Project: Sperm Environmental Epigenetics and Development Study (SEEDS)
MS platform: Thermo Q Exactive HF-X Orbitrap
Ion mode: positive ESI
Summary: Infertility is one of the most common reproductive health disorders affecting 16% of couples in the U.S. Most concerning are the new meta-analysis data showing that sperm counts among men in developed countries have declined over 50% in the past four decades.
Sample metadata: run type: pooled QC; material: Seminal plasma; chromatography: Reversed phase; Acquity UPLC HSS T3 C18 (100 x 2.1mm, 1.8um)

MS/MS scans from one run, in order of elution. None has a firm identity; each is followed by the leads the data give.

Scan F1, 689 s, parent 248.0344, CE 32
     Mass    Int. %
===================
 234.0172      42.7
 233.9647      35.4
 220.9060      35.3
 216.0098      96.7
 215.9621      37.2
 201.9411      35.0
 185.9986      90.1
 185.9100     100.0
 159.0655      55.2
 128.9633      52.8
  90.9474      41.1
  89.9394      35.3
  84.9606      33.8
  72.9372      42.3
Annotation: Reads as inorganic or metal-containing ion. Confidence 0.80.

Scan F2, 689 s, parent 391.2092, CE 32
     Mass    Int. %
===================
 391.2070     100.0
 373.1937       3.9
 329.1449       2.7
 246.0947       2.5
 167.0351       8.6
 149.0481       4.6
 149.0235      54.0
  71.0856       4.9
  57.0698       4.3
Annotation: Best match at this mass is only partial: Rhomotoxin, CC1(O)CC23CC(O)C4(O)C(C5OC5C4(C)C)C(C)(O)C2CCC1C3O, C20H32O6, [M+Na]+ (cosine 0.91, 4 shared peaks). Formula: undetermined. By mass alone: 71.0856 C5H11+, 57.0698 C4H9+. The spectrum may be mixed.

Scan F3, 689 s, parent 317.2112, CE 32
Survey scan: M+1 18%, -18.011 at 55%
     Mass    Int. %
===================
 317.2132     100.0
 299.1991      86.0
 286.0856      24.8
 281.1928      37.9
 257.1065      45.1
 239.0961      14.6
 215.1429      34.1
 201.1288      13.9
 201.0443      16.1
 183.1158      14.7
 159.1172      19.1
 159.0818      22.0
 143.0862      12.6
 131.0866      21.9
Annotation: Composition C20H29O3+; not identified further.

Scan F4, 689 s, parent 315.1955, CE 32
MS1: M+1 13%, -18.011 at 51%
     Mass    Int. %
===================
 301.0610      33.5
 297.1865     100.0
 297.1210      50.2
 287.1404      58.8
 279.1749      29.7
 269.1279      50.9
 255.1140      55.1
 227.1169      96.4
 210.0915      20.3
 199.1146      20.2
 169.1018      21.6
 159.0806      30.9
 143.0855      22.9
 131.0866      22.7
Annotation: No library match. Formula: undetermined. Mass differences fit 2 H2O to 279.1749. By mass alone: 169.1018 C13H13+, 143.0855 C11H11+.

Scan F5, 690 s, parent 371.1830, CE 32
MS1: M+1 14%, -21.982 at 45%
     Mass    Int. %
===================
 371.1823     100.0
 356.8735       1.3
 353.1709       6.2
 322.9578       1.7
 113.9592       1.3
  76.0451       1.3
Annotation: Ion formula probably C20H28NaO5+. This scan alone may not settle the call.

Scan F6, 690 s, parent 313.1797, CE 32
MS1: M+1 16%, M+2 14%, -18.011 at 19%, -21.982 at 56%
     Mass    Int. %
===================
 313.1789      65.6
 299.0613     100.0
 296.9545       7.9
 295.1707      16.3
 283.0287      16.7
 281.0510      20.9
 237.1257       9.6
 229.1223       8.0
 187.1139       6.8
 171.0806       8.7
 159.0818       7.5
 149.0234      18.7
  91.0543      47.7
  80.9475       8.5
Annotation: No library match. Formula: undetermined. By mass alone: 91.0543 C7H7+.

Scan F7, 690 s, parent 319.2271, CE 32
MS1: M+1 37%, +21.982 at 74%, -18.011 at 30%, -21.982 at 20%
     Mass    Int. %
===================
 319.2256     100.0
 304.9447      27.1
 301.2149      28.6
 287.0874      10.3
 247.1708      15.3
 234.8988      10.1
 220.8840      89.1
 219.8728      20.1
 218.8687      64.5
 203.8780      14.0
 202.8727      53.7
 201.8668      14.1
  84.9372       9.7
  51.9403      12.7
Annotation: Composition C20H31O3+; not identified further. This scan alone may not settle the call. Much of the strong signal is not assigned to this ion.

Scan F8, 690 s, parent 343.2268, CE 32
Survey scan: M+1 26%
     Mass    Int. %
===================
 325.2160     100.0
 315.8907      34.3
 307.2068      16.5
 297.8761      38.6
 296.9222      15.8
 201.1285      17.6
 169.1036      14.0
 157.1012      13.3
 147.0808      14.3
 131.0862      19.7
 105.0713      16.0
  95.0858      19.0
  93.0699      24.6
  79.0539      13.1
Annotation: Composition C22H31O3+; not identified further. This scan alone may not settle the call. Confidence 0.96.
Assigned peaks: 325.2160 = C22H29O2+ (H2O lost) | 307.2068 = C22H27O+ (2 H2O lost) | 201.1285 = C14H17O+ (C8H14O2 lost) | 157.1012 = C12H13+ (C10H18O3 lost) | 147.0808 = C10H11O+ (C12H20O2 lost) | 131.0862 = C10H11+ | 95.0858 = C7H11+ | 93.0699 = C7H9+ | 79.0539 = C6H7+
Chance of each structure: Iloprost, CC#CCC(C)C(O)C=CC1C(O)CC2CC(=CCCCC(=O)O)CC21 as [M+H-H2O]+, p=0.30 | 6alpha-Methylpregn-4-ene-3,11,20-trione, CC(=O)C1CCC2C3CC(C)C4=CC(=O)CCC4(C)C3C(=O)CC12C as [M+H]+, p=0.03 | something else, p=0.67

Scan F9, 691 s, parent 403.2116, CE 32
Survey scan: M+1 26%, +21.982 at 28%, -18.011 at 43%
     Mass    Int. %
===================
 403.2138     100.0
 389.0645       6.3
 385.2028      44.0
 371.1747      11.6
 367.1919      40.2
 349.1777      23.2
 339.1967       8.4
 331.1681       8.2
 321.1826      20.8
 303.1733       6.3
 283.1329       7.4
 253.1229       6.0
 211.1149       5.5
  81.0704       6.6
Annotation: Composition C23H31O6+; not identified further.

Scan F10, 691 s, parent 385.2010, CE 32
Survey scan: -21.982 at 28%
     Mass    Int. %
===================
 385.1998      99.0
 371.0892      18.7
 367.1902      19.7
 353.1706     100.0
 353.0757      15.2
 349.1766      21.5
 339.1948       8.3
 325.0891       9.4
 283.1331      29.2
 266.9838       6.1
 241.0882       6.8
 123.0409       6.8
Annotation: Composition C23H29O5+; not identified further. This scan alone may not settle the call.

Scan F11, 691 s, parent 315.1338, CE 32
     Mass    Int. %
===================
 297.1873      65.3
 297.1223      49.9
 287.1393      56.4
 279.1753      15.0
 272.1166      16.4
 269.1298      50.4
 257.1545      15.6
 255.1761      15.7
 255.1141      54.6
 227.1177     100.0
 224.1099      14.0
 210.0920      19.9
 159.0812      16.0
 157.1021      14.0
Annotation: Composition C17H19N2O4+; not identified further. This scan alone may not settle the call. The spectrum may be mixed.

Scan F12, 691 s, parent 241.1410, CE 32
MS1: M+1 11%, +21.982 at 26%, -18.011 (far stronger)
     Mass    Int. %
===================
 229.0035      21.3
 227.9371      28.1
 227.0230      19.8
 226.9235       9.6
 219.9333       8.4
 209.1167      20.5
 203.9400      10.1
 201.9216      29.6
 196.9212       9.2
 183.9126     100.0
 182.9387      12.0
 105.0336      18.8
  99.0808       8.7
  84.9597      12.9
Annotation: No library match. Formula: undetermined. By mass alone: 99.0808 C6H11O+.

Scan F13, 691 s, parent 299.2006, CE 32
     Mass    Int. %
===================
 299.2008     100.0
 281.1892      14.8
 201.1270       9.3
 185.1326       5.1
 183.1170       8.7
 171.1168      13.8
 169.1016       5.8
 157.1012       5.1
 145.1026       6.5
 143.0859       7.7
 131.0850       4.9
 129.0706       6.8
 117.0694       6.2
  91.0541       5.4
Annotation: Composition C20H27O2+; not identified further. Confidence 1.00. The spectrum may be mixed.
Assigned peaks: 299.2008 = precursor | 201.1270 = C14H17O+ (C6H10O lost) | 185.1326 = C14H17+ (C6H10O2 lost) | 183.1170 = C14H15+ (C6H12O2 lost) | 171.1168 = C13H15+ (C7H12O2 lost) | 169.1016 = C13H13+ (C7H14O2 lost) | 157.1012 = C12H13+ (C8H14O2 lost) | 143.0859 = C11H11+ (C9H16O2 lost) | 131.0850 = C10H11+ (C10H16O2 lost) | 129.0706 = C10H9+ (C10H18O2 lost) | 117.0694 = C9H9+ (C11H18O2 lost) | 91.0541 = C7H7+
Chance of each structure for C20H30O4 [M+H-2H2O]+: Prostaglandin J2, CCCCCC(O)C=CC1C(=O)C=CC1CC=CCCCC(=O)O, p=0.12 | something else, p=0.88

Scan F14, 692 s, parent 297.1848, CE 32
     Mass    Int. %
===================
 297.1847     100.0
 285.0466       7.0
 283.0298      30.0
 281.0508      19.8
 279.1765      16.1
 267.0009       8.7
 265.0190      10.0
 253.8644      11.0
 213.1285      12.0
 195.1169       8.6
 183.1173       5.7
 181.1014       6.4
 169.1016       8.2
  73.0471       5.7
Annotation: Ion formula probably C20H25O2+. This scan alone may not settle the call. The spectrum may be mixed.

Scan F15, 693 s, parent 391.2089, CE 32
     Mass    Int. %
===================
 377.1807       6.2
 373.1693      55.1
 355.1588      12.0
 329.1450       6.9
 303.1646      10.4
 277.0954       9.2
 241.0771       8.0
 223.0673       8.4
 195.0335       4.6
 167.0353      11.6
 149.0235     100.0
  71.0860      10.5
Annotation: Likely formula C20H32O6 ([M+Na]+, ion C20H32NaO6+). Confidence 0.81. The spectrum may be mixed.
Assigned peaks: 149.0235 = C8H5O3+ | 71.0860 = C5H11+

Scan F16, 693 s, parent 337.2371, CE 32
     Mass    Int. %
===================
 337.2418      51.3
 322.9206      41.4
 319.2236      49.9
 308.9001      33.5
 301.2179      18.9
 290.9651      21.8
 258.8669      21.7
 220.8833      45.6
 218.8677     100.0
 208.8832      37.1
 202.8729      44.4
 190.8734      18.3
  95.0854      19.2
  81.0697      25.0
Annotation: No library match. Formula: undetermined. By mass alone: 95.0854 C7H11+, 81.0697 C6H9+. The spectrum may be mixed.

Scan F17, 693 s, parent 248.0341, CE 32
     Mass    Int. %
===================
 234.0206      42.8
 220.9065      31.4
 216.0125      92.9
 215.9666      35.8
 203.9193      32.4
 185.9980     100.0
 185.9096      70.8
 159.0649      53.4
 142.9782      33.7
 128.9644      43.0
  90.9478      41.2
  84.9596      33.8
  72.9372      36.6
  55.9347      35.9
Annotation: Reads as inorganic or metal-containing ion. Confidence 0.80.

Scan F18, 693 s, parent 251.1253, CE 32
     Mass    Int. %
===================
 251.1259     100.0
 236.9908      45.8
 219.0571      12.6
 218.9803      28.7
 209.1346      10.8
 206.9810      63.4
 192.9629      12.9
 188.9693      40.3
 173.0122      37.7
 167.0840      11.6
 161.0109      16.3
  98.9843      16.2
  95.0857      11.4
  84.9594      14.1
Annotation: Ion formula probably C12H20NaO4+. Another ion of the same compound would help confirm this. Much of the strong signal is not assigned to this ion. The spectrum may be mixed.

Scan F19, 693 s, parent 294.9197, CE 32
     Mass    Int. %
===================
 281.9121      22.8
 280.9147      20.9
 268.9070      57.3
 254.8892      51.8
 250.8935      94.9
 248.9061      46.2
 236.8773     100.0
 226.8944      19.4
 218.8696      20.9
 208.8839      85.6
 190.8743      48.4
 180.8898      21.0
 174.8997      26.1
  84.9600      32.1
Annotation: Reads as inorganic or metal-containing ion. Confidence 0.80. The spectrum may be mixed.

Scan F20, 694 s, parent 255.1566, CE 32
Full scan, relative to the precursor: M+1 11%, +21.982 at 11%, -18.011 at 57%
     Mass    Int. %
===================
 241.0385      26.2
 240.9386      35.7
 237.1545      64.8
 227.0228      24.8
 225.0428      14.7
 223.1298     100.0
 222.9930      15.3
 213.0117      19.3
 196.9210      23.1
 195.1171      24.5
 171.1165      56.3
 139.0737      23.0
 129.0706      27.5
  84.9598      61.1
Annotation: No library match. Formula: undetermined. Mass differences fit CH4O to 223.1298.

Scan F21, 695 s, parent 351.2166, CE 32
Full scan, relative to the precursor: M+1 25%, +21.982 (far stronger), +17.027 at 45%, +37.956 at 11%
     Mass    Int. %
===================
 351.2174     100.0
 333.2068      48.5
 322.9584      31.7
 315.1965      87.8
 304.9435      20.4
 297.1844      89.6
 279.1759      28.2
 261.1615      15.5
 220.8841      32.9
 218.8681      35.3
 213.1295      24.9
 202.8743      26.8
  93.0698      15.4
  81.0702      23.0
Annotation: Likely formula C20H30O5 ([M+H]+, ion C20H31O5+). Confidence 0.76.
Assigned peaks: 351.2174 = precursor | 333.2068 = C20H29O4+ (H2O lost) | 315.1965 = C20H27O3+ (2 H2O lost) | 297.1844 = C20H25O2+ (3 H2O lost) | 93.0698 = C7H9+ | 81.0702 = C6H9+
Chance of each structure for C20H30O5 [M+H]+: 19-hydroxy-PGB2, CC(O)CCCC(O)C=CC1=C(CC=CCCCC(=O)O)C(=O)CC1, p=0.12 | something else, p=0.88

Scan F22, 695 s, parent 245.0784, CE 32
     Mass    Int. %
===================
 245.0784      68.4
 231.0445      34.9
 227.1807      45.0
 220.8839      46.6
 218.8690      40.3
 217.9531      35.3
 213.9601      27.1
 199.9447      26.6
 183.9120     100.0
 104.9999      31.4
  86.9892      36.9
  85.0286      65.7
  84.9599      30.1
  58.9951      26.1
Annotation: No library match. Formula: undetermined. By mass alone: 85.0286 C4H5O2+. The spectrum may be mixed.

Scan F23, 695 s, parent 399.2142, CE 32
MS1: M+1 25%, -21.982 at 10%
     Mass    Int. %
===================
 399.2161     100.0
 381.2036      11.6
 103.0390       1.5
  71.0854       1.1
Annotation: Ion formula probably C22H32NaO5+. Confidence 0.87.
Assigned peaks: 399.2161 = precursor | 381.2036 = C22H30NaO4+ (H2O lost) | 103.0390 = C4H7O3+ | 71.0854 = C5H11+
Chance of each structure for C22H32O5 [M+Na]+: 4-D4t-NeuroP, CCC=CCC=CCC=CCC1C(=O)CC(O)C1C=CC(O)CCC(=O)O, p=0.07 | CCC=CCC=CCC1C(=O)CC(O)C1C=CC(O)CC=CCCC(=O)O, p=0.04 | something else, p=0.89

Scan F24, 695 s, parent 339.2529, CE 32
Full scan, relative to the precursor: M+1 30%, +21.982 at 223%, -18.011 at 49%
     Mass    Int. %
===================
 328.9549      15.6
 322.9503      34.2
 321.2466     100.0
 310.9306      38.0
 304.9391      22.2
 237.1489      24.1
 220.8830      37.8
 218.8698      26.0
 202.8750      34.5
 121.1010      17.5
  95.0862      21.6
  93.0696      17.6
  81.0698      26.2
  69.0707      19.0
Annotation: Ion formula probably C20H35O4+.

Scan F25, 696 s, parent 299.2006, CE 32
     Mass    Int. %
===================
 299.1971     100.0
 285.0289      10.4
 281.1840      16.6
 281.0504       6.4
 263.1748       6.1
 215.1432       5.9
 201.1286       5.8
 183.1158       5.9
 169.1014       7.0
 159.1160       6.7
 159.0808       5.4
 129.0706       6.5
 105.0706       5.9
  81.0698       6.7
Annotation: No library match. Formula: undetermined. By mass alone: 169.1014 C13H13+, 81.0698 C6H9+. The spectrum may be mixed.

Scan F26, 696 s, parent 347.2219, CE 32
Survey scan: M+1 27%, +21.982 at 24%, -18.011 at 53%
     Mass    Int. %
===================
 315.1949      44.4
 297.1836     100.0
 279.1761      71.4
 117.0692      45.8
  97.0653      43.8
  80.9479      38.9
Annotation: Composition C21H31O4+; not identified further. This scan alone may not settle the call.

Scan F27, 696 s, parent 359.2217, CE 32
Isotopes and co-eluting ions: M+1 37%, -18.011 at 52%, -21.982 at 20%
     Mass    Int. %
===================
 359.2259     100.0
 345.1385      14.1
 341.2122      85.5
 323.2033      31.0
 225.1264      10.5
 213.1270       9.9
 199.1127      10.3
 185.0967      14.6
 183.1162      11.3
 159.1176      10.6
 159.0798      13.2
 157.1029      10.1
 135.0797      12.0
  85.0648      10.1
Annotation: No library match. Formula: undetermined. Mass differences fit H2O to 341.2122. By mass alone: 85.0648 C5H9O+.

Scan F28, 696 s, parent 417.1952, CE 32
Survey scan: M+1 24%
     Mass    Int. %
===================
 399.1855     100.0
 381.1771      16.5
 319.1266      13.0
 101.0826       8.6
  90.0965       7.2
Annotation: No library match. Formula candidates: C21H29N4O3S+ (score 0.27, explains 71%). Mass differences fit H2O to 399.1855. By mass alone: 101.0826 C3H9N4+.

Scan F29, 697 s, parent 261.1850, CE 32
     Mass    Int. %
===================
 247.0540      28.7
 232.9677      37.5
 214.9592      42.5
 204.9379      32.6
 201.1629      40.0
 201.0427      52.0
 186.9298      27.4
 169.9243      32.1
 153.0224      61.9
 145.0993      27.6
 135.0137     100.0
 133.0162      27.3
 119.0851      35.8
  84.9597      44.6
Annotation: Composition C17H25O2+; not identified further. This scan alone may not settle the call. The spectrum may be mixed.
